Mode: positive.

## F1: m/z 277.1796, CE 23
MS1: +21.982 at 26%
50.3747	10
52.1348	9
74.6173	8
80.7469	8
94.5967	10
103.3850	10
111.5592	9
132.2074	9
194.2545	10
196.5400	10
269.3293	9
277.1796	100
Ion formula C17H25O3+; adduct and structure open. A better scan would help confirm this. RT 23.9 min.

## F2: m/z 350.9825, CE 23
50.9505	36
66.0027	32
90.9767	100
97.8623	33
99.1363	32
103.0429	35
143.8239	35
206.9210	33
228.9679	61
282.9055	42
Reads as inorganic or metal-containing ion. Confidence 0.65. RT 23.9 min.

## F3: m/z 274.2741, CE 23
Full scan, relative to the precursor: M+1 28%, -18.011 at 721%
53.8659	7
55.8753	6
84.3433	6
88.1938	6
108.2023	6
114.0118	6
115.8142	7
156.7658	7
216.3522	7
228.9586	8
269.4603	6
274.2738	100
Best ion formula, uncertain: C16H36NO2+. A better scan would help confirm this. RT 23.8 min.

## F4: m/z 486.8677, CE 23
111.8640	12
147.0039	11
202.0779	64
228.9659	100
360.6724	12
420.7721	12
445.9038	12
Reads as inorganic or metal-containing ion. Confidence 0.65. RT 23.9 min.

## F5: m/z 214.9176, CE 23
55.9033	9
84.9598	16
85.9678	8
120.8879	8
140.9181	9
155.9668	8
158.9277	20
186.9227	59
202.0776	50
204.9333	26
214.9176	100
Reads as inorganic or metal-containing ion. A better scan would help confirm this. Confidence 0.78. RT 23.9 min.

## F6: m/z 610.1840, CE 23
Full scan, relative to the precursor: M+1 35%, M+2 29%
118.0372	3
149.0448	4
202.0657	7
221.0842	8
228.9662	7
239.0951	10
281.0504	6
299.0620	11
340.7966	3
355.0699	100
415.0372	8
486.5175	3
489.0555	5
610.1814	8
Reads as siloxane background ion. Confidence 0.95. RT 23.9 min.

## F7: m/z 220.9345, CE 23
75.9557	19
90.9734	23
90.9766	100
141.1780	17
Reads as inorganic or metal-containing ion. Confidence 0.65. The spectrum may be mixed. RT 23.8 min.

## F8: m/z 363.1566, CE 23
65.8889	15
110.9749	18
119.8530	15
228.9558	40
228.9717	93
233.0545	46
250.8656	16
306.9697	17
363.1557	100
Best ion formula, uncertain: C21H24NaO4+. This ion alone may not settle the call. Much of the strong signal is not assigned to this ion. RT 23.8 min.

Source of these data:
Source: Homo sapiens
Instrument: Thermo Orbitrap Exploris 240
Preparation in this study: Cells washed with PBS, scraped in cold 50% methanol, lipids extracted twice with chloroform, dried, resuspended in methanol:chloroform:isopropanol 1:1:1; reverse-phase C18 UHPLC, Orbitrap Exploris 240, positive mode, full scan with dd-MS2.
Material: cultured fibroblast cells
Time: 72 hours post infection
Strain: HFF-hTERT fibroblasts
Treatment: HCMV infection (TB40/E-GFP)
Run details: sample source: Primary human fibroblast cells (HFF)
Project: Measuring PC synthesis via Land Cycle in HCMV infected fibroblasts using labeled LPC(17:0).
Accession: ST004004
